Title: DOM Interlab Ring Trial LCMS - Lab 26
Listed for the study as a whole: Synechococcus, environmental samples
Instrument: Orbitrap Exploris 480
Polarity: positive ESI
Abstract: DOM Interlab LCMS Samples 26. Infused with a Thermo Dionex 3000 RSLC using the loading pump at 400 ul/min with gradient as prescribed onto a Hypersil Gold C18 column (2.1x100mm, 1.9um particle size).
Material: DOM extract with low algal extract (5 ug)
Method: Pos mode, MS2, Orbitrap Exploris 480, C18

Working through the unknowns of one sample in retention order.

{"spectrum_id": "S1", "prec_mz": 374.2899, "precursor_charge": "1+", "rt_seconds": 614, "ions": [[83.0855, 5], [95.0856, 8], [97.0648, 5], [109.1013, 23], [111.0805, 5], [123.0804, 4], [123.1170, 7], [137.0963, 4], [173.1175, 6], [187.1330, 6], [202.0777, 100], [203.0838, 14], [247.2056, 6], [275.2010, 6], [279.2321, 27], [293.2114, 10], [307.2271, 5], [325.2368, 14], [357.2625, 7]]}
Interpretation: Ion C20H40NO5+, likely [M+NH4]+ of C20H36O5; structure open.

{"spectrum_id": "S2", "prec_mz": 269.2476, "rt_seconds": 615, "ions": [[57.0698, 13, "C4H9+"], [69.0699, 44, "C5H9+"], [81.0699, 13, "C6H9+"], [83.0855, 24, "C6H11+"], [85.0648, 9, "C5H9O+"], [95.0856, 25, "C7H11+"], [97.0648, 7, "C6H9O+"], [97.1010, 14, "C7H13+"], [99.0805, 7, "C6H11O+"], [107.0857, 13, "C8H11+"], [109.1011, 53, "C8H13+"], [111.1167, 17, "C8H15+"], [121.1011, 22, "C9H13+"], [123.0804, 9], [123.1168, 36, "C9H15+"], [125.0598, 11], [125.0960, 6, "C8H13O+"], [127.1116, 18, "C8H15O+"], [135.1168, 18, "C10H15+"], [137.1325, 17, "C10H17+"], [139.1116, 6, "C9H15O+"], [149.1326, 15], [151.1483, 10, "C11H19+"], [163.1478, 18], [165.0911, 10], [165.1640, 8, "C12H21+"], [167.1431, 6, "C11H19O+"], [177.1641, 7], [181.1223, 8], [191.1794, 21, "C14H23+ (loss of C3H10O2)"], [202.0777, 100], [203.0832, 15], [209.1899, 12, "C14H25O+ (loss of C3H8O)"], [233.2266, 19, "C17H29+ (loss of 2 H2O)"], [237.1848, 27], [269.2463, 37, "C17H33O2+ (precursor)"]]}
Interpretation: Ion C17H33O2+, likely [M+H]+ of C17H32O2; structure open.

{"spectrum_id": "S3", "prec_mz": 307.2269, "rt_seconds": 615, "ions": [[57.0698, 6, "C4H9+"], [69.0698, 13, "C5H9+"], [81.0697, 15, "C6H9+"], [83.0856, 11, "C6H11+"], [93.0699, 7, "C7H9+"], [95.0855, 23, "C7H11+"], [97.0648, 6, "C6H9O+"], [97.1012, 12, "C7H13+"], [107.0855, 8, "C8H11+"], [109.1012, 31, "C8H13+"], [111.0805, 9, "C7H11O+"], [111.1168, 6, "C8H15+"], [119.0855, 9, "C9H11+"], [121.1013, 17, "C9H13+"], [123.0805, 13], [123.1167, 17, "C9H15+"], [125.0961, 8, "C8H13O+"], [133.1014, 6, "C10H13+"], [135.1170, 12, "C10H15+"], [137.0963, 8, "C9H13O+"], [137.1325, 7, "C10H17+"], [147.1169, 10, "C11H15+"], [149.0234, 8], [149.1328, 12, "C11H17+"], [159.1169, 8, "C12H15+"], [161.1326, 8, "C12H17+"], [163.1121, 6, "C11H15O+"], [202.0777, 100], [203.0812, 17], [247.2056, 8, "C17H27O+ (loss of C2H4O2)"], [249.1100, 7], [257.1900, 6, "C18H25O+ (loss of CH6O2)"], [275.2006, 30, "C18H27O2+ (loss of CH4O)"], [289.2162, 14, "C19H29O2+ (loss of H2O)"], [289.2526, 11], [307.2260, 67, "C19H31O3+ (precursor)"]]}
Interpretation: Ion formula C19H31O3+; adduct and structure open.
